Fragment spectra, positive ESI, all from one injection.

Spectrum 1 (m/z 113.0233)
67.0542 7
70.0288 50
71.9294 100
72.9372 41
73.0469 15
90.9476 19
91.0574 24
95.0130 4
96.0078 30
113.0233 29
Tentative composition C5H5O3+. The call may need more than this one scan. Much of the strong signal is not assigned to this ion.

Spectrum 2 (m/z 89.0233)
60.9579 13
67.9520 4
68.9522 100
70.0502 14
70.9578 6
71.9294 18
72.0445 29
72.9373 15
Tentative composition C3H5O3+. Much of the strong signal is not assigned to this ion.

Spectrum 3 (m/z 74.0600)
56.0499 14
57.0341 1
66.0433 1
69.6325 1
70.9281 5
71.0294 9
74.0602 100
C3H8NO+; most likely C3H7NO as [M+H]+. No structure assigned.
Structure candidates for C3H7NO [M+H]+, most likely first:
N-Methylacetamide, CNC(C)=O (0.30)
1-methylaziridin-2-ol, CN1CC1O (0.10)
Aminoacetone, CC(=O)CN (0.07)
none of these (0.53)
Peaks:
m/z 74.0602 precursor
m/z 57.0341 C3H5O+ loss of NH3
m/z 56.0499 C3H6N+ loss of H2O

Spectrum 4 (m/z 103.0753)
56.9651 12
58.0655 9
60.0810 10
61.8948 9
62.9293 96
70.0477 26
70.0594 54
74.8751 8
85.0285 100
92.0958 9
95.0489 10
Tentative composition C5H11O2+. Much of the strong signal is not assigned to this ion.

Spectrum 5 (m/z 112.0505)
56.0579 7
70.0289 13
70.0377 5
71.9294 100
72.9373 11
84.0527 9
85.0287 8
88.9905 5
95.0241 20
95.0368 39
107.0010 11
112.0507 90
C4H6N3O+; most likely C4H5N3O as [M+H]+. No structure assigned.

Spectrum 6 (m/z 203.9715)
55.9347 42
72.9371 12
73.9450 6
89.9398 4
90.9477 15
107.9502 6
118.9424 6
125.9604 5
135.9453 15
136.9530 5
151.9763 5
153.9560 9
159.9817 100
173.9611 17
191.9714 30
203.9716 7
Reads as inorganic or metal-containing ion.

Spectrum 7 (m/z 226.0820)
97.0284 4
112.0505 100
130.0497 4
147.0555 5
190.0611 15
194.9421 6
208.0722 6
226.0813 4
[M+H]+ of C9H11N3O4; best candidate, uncertain: Ancitabine, N=c1ccn2c(n1)OC1C(O)C(CO)OC12.
Structure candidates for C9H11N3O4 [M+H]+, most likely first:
Ancitabine, N=c1ccn2c(n1)OC1C(O)C(CO)OC12 (0.59)
3'-deoxy-3',4'-didehydro-cytidine, Nc1ccn(C2OC(CO)=CC2O)c(=O)n1 (0.08)
N=c1ccn2c(n1)OCC1C(O)C(O)OC12 (0.08)
N=c1ccn2c(n1)OC1C(CO)C(O)OC12 (0.07)
none of these (0.18)
Peaks:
m/z 226.0813 precursor
m/z 208.0722 C9H10N3O3+ loss of H2O
m/z 190.0611 C9H8N3O2+ loss of 2 H2O
m/z 147.0555 C8H7N2O+ loss of CH5NO3
m/z 130.0497 C5H8NO3+ loss of C4H4N2O
m/z 112.0505 C4H6N3O+
m/z 97.0284 C5H5O2+

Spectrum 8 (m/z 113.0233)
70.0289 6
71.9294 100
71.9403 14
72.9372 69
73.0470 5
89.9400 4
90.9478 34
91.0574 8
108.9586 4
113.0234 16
Tentative composition C5H5O3+. The call may need more than this one scan. Much of the strong signal is not assigned to this ion.

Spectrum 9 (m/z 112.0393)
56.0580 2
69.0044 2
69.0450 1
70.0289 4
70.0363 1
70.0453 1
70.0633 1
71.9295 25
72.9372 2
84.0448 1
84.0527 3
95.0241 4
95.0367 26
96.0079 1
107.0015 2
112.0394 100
Tentative composition C5H6NO2+.

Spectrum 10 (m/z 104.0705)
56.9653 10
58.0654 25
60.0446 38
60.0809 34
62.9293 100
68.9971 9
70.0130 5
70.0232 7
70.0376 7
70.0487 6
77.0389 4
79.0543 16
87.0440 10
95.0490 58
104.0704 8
C4H10NO2+; most likely C4H9NO2 as [M+H]+. No structure assigned. Much of the strong signal is not assigned to this ion.

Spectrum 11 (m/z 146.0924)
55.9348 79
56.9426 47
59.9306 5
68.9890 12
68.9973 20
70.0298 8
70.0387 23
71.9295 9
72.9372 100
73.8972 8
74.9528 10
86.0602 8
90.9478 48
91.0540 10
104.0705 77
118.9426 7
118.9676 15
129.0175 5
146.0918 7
C5H12N3O2+; most likely C5H11N3O2 as [M+H]+. No structure assigned. Much of the strong signal is not assigned to this ion.

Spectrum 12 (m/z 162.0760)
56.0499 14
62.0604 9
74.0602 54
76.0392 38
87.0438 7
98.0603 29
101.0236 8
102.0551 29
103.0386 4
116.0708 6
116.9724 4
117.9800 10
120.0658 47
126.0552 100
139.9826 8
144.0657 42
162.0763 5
Tentative composition C6H12NO4+. The call may need more than this one scan.
Structure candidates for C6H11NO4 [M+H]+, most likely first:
3-hydroxybutyroyl glycine, CC(O)CC(=O)NCC(=O)O (0.13)
none of these (0.87)
Peaks:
m/z 162.0763 precursor
m/z 144.0657 C6H10NO3+ loss of H2O
m/z 126.0552 C6H8NO2+ loss of 2 H2O
m/z 120.0658 C4H10NO3+ loss of C2H2O
m/z 116.0708 C5H10NO2+ loss of CH2O2
m/z 103.0386 C4H7O3+ loss of C2H5NO
m/z 102.0551 C4H8NO2+ loss of C2H4O2
m/z 101.0236 C4H5O3+ loss of C2H7NO
m/z 98.0603 C5H8NO+ loss of CH2O2 + H2O
m/z 87.0438 C4H7O2+ loss of C2H5NO2
m/z 76.0392 C2H6NO2+ loss of C4H6O2
m/z 74.0602 C3H8NO+ loss of C3H4O3
m/z 62.0604 C2H8NO+
m/z 56.0499 C3H6N+

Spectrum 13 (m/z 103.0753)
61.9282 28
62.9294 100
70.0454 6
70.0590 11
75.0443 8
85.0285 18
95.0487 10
Tentative composition C5H11O2+. Much of the strong signal is not assigned to this ion.

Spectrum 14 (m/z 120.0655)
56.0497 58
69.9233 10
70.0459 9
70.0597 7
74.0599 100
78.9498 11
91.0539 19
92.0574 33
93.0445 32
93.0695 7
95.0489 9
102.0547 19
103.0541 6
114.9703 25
[M+H]+ of C4H9NO3; best candidate, uncertain: threonine, CC(O)C(N)C(=O)O. The call may need more than this one scan.
Structure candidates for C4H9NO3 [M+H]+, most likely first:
threonine, CC(O)C(N)C(=O)O (0.53)
Homoserine, NC(CCO)C(=O)O (0.04)
none of these (0.43)
Peaks:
m/z 102.0547 C4H8NO2+ loss of H2O
m/z 74.0599 C3H8NO+ loss of CH2O2
m/z 56.0497 C3H6N+ loss of CH2O2 + H2O

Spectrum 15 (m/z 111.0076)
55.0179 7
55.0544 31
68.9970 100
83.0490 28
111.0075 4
Neutral losses: C2H2O to 68.9970. Fragments with one fitting formula: 55.0179 C3H3O+. No confident formula. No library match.

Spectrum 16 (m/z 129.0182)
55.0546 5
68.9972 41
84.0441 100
Tentative composition C5H5O4+. The call may need more than this one scan. Much of the strong signal is not assigned to this ion.
